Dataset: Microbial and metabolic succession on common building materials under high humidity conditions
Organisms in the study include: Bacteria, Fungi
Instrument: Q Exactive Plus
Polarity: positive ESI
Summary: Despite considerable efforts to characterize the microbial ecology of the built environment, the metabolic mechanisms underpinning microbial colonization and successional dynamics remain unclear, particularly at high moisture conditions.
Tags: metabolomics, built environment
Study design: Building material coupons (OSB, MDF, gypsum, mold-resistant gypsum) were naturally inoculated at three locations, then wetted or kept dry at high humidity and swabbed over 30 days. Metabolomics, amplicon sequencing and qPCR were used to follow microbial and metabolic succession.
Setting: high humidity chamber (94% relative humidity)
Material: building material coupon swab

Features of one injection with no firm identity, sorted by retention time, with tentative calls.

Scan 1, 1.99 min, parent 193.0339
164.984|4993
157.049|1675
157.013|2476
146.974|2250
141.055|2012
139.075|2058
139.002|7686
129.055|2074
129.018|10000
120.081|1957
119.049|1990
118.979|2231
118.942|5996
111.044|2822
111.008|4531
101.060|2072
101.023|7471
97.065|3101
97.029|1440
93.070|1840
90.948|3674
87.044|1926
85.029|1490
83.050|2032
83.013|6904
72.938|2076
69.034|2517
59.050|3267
Losses from the precursor: 2 H2O to 157.013, 3 H2O to 139.002, CH2O2 + H2O to 129.018. Fragments with one fitting formula: 101.023 C4H5O3+, 87.044 C4H7O2+, 85.029 C4H5O2+, 83.013 C4H3O2+, 69.034 C4H5O+, 59.050 C3H7O+. Ranked ion formulas (unconfirmed): C6H9O7+ (68% of fragment height). The first would be C6H8O7 as [M+H]+. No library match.

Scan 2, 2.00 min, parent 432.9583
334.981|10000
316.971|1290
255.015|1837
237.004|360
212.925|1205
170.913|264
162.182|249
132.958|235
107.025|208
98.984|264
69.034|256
Likely inorganic or metal-containing ion.

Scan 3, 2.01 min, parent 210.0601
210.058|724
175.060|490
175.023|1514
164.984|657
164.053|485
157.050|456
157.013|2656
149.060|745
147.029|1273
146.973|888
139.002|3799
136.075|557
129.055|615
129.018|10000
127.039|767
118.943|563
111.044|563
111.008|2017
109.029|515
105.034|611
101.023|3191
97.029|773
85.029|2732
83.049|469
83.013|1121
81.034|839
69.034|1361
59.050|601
Losses from the precursor: H2O + NH3 to 175.023. Likely formula C6H8O7 ([M+NH4]+, ion C6H12NO7+). A better scan would help confirm this.
Ranked candidates for C6H8O7 [M+NH4]+: Citric acid, O=C(O)CC(O)(CC(=O)O)C(=O)O: 44% | 2-(dioxiran-3-ylmethyl)-2-hydroxybutanedioic acid, O=C(O)CC(O)(CC1OO1)C(=O)O: 5% | 4,5-dehydro-glucuronic acid, O=C(O)C1=C(O)C(O)C(O)C(O)O1: 3% | Glucaro-1,4-lactone, O=C1OC(C(O)C(=O)O)C(O)C1O: 3% | something else: 45%

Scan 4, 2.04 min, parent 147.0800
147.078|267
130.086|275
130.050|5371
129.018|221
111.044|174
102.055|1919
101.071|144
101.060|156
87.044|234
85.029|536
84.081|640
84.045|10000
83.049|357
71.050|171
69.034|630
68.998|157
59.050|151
Best ion formula, uncertain: C10H11O+. Possibly formed in the source. Some main peaks are unassigned, so the spectrum may be mixed.

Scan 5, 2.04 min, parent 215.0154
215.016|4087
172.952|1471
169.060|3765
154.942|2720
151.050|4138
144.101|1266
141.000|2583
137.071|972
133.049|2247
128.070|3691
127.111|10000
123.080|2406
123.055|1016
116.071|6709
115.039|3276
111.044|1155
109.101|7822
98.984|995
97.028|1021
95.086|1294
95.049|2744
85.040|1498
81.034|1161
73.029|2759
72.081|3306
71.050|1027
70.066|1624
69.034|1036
Fragments with one fitting formula: 115.039 C5H7O3+, 73.029 C3H5O2+. Formula: undetermined. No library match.

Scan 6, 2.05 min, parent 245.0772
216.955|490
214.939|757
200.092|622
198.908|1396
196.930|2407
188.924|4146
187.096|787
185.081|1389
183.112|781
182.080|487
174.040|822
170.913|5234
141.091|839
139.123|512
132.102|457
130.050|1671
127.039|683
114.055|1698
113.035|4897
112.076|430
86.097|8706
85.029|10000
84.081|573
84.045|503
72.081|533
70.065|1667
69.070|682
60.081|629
Losses from the precursor: C5H8O4 to 113.035. Fragments with one fitting formula: 141.091 C8H13O2+, 130.050 C5H8NO3+, 127.039 C6H7O3+, 114.055 C5H8NO2+, 113.035 C4H5N2O2+, 86.097 C5H12N+, 85.029 C4H5O2+, 70.065 C4H8N+. Formula: undetermined. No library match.

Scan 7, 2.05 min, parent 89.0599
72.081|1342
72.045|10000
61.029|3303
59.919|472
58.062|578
Losses from the precursor: C2H4 to 61.029. Fragments with one fitting formula: 61.029 C2H5O2+. Formula: undetermined. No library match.

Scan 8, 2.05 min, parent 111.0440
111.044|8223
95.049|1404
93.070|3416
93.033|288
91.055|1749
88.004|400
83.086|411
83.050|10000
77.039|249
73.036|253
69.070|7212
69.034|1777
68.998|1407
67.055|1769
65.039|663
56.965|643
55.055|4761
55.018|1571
Losses from the precursor: CO to 83.050, C2H2O to 69.034, C3H6 to 68.998, CO2 to 67.055. Likely formula C6H6O2 ([M+H]+, ion C6H7O2+).
